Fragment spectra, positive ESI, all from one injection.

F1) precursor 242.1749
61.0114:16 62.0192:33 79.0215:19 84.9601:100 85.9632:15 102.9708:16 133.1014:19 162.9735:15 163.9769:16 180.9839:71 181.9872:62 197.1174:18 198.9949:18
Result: Likely inorganic or metal-containing ion.

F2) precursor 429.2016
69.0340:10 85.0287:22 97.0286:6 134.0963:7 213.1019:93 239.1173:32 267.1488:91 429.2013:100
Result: Best ion formula, uncertain: C23H29N2O6+.
Annotated peaks: 69.0340: C4H5O+; 85.0287: C4H5O2+; 97.0286: C5H5O2+; 134.0963: C9H12N+; 213.1019: C13H13N2O+; 239.1173: C15H15N2O+; 267.1488: C17H19N2O+; 429.2013: C23H29N2O6+ (precursor)

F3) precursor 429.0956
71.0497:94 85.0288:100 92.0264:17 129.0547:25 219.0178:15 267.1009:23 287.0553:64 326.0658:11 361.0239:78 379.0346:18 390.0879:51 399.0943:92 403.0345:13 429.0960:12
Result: Low-mass fragments fit 129.0547 C6H9O3+, 85.0288 C4H5O2+.

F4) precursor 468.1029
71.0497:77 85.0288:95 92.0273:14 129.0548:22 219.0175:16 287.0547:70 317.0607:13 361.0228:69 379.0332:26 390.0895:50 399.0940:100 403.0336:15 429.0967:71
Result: Low-mass fragments fit 129.0548 C6H9O3+, 85.0288 C4H5O2+.

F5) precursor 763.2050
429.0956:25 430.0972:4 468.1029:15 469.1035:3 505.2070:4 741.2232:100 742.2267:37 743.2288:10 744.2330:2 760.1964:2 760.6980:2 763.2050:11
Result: Best ion formula, uncertain: C33H40NaO19+. Much of the strong signal is not assigned to this ion.

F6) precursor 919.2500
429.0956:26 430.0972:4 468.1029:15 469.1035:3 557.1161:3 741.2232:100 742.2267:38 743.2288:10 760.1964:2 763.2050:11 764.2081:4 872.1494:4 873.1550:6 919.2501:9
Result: Composition C42H47O23+; not identified further. Class: Flavonoids. This scan alone may not settle the call.
Annotated peaks: 429.0956: C25H17O7+; 741.2232: C33H41O19+; 919.2501: C42H47O23+ (precursor)

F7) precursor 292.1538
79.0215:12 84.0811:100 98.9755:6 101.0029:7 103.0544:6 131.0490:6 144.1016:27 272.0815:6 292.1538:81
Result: Best ion formula, uncertain: C16H22NO4+.
Annotated peaks: 84.0811: C5H10N+; 103.0544: C8H7+; 131.0490: C9H7O+; 144.1016: C7H14NO2+; 292.1538: C16H22NO4+ (precursor)

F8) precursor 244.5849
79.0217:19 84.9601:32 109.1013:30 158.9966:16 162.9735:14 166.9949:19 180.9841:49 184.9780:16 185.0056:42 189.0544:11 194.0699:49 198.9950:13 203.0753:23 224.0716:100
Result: No annotation.

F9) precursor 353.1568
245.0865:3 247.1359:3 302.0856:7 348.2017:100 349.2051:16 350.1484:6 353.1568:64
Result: Best ion formula, uncertain: C16H26NaO7+. This ion alone may not settle the call. Much of the strong signal is not assigned to this ion.

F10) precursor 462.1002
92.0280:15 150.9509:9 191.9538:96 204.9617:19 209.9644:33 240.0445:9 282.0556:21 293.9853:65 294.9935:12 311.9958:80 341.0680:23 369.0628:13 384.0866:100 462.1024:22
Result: Tentative formulas, best first: C17H24N3O8S2+, score 0.35.

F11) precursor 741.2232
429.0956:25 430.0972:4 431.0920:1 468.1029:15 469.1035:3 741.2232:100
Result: Composition C33H41O19+; not identified further. This scan alone may not settle the call.

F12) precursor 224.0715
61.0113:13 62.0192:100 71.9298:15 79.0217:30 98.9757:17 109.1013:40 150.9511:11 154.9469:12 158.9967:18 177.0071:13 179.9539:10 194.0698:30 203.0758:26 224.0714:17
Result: Losses from the precursor: C6H10O5 to 62.0192.

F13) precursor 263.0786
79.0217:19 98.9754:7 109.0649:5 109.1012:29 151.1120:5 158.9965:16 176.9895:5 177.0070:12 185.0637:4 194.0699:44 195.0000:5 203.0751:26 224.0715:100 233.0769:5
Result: Low-mass fragments fit 109.1012 C8H13+.

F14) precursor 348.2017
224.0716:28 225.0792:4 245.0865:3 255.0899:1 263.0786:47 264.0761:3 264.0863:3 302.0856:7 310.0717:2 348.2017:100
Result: Best ion formula, uncertain: C16H30NO7+. This scan alone may not settle the call.

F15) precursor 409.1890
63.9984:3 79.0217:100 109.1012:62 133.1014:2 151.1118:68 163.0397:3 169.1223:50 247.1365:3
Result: Tentative formulas, best first: C18H33O8S+, score 0.58. The first would be C18H32O8S as [M+H]+. If C18H33O8S+: main product ions: 169.1223 C10H17O2+, 151.1118 C10H15O+, 109.1012 C8H13+, 79.0217 C2H7OS+.
